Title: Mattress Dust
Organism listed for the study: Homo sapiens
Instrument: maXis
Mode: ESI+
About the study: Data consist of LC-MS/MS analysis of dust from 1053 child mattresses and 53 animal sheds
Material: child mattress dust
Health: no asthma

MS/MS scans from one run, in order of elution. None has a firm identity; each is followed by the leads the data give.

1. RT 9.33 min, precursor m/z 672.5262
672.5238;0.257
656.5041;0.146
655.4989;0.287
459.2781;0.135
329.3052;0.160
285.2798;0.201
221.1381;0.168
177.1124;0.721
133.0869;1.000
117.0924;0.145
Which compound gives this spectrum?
[M+NH4]+ of C34H70O11; a weak lead is CCCCCCCCCCCCCCOCCOCCOCCOCCOCCOCCOCCOCCOCCOCCO or something close to it. Confidence 0.52.
Possible structures for C34H70O11 [M+NH4]+ (probability): CCCCCCCCCCCCCCOCCOCCOCCOCCOCCOCCOCCOCCOCCOCCO (0.52); none of these (0.48)
Assigned peaks: 117.0924 C6H13O2+; 221.1381 C10H21O5+; 285.2798 C18H37O2+; 329.3052 C20H41O3+; 459.2781 C20H43O11+; 655.4989 C34H71O11+; 672.5238 C34H74NO11+ precursor

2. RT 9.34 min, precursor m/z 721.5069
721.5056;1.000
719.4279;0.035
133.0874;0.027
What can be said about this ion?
Tentative composition C36H74NaO12+. Another ion of the same compound would help confirm this.

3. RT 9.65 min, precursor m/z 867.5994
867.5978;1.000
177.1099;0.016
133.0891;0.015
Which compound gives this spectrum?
Tentative composition C43H88NaO15+. This scan alone may not settle the call.

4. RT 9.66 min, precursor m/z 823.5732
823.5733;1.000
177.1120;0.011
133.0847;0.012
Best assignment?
Tentative composition C41H84NaO14+. Confidence 0.60.
Possible structures for C41H84O14 [M+Na]+ (probability): CCCCCCCCCCCCCCCOCCOCCOCCOCCOCCOCCOCCOCCOCCOCCOCCOCCOCCO (0.42); none of these (0.58)

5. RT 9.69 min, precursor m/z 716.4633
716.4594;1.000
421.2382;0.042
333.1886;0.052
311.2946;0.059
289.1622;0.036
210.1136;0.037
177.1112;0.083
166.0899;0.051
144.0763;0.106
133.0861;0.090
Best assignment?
Tentative composition C34H70NO12S+. This scan alone may not settle the call. Confidence 0.73.
Assigned peaks: 166.0899 C6H16NO2S+; 311.2946 C20H39O2+; 421.2382 C20H37O9+; 716.4594 C34H70NO12S+ precursor

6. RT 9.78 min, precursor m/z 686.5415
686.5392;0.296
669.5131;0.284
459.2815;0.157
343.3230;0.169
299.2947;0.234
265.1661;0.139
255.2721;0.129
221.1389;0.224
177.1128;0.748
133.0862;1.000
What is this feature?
C35H76NO11+; most likely C35H72O11 as [M+NH4]+. No structure assigned. This scan alone may not settle the call. Confidence 0.77.
Possible structures for C35H72O11 [M+NH4]+ (probability): CCCCCCCCCCCCCCCOCCOCCOCCOCCOCCOCCOCCOCCOCCOCCO (0.33); none of these (0.67)
Assigned peaks: 221.1389 C10H21O5+; 265.1661 C12H25O6+; 299.2947 C19H39O2+; 459.2815 C20H43O11+; 669.5131 C35H73O11+; 686.5392 C35H76NO11+ precursor

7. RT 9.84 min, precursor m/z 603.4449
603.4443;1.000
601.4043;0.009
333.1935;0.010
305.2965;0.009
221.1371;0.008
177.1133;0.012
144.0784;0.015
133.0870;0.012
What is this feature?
C31H64NaO9+; most likely C31H64O9 as [M+Na]+. No structure assigned. This scan alone may not settle the call. Confidence 0.77.
Possible structures for C31H64O9 [M+Na]+ (probability): CCCCCCCCCCCCCOCCOCCOCCOCCOCCOCCOCCOCCOCC (0.12); CCCCCCCCCCCCCCCOCCOCCOCCOCCOCCOCCOCCOCCO (0.04); CCCCCCCCCCCCOCC(C)OCC(C)OCC(C)OCCOCCOCCOCCOCCO (0.03); none of these (0.81)

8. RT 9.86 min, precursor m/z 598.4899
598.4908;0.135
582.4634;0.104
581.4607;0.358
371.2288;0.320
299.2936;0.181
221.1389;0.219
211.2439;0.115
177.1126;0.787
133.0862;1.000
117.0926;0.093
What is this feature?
[M+NH4]+ of C31H64O9; a weak lead is CCCCCCCCCCCCCCCOCCOCCOCCOCCOCCOCCOCCOCCO or something close to it. Confidence 0.51.
Possible structures for C31H64O9 [M+NH4]+ (probability): CCCCCCCCCCCCCCCOCCOCCOCCOCCOCCOCCOCCOCCO (0.41); none of these (0.59)
Assigned peaks: 117.0926 C6H13O2+; 211.2439 C15H31+; 299.2936 C19H39O2+; 371.2288 C16H35O9+; 581.4607 C31H65O9+; 598.4908 C31H68NO9+ precursor

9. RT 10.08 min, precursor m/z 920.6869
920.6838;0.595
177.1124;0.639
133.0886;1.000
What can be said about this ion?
Tentative composition C46H98NO16+. This scan alone may not settle the call. Confidence 0.81.

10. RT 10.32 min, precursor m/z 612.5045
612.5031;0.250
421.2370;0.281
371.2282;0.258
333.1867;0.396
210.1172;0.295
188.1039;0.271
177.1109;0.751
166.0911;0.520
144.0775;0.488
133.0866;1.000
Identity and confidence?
[M+NH4]+ of C32H66O9; a weak lead is CCCCCCCCCCCCCCCCOCCOCCOCCOCCOCCOCCOCCOCCO or something close to it. Confidence 0.57.
Possible structures for C32H66O9 [M+NH4]+ (probability): CCCCCCCCCCCCCCCCOCCOCCOCCOCCOCCOCCOCCOCCO (0.57); none of these (0.43)
Assigned peaks: 371.2282 C16H35O9+; 612.5031 C32H70NO9+ precursor

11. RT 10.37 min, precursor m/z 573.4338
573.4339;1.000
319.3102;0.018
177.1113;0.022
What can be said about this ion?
[M+Na]+ of C30H62O8; a weak lead is CCCCCCCCCCCCCCCCOCCOCCOCCOCCOCCOCCOCCO or something close to it. This scan alone may not settle the call. Confidence 0.55.
Possible structures for C30H62O8 [M+Na]+ (probability): CCCCCCCCCCCCCCCCOCCOCCOCCOCCOCCOCCOCCO (0.55); none of these (0.45)

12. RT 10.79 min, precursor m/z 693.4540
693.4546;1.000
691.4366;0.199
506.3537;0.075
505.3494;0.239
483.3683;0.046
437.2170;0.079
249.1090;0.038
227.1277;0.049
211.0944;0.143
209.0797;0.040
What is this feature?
Tentative composition C37H66NaO10+.
Assigned peaks: 437.2170 C21H34NaO8+; 693.4546 C37H66NaO10+ precursor

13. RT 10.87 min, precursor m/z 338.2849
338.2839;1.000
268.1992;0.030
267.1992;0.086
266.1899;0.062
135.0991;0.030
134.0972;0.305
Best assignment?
Likely CC(C)(C)CC(C)(C)c1ccc(Nc2ccc(C(C)(C)C)cc2)cc1 (C24H35N, [M+H]+). Confidence 0.75.
Possible structures for C24H35N [M+H]+ (probability): CC(C)(C)CC(C)(C)c1ccc(Nc2ccc(C(C)(C)C)cc2)cc1 (0.75); none of these (0.25)
Assigned peaks: 134.0972 C9H12N+; 266.1899 C19H24N+ from *C(C)(C)c1ccc(Nc2ccc(C(C)(C)C)cc2)cc1; 338.2839 C24H36N+ precursor

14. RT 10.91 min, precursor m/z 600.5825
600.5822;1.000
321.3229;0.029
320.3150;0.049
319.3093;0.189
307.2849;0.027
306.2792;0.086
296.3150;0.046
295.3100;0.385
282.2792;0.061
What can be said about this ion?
Tentative formulas, best first: C39H74N3O+ (score 0.11, explains 100%). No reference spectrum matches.

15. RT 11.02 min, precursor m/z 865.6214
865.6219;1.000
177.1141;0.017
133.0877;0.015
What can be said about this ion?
Tentative composition C44H90NaO14+. Another ion of the same compound would help confirm this. Confidence 0.72.
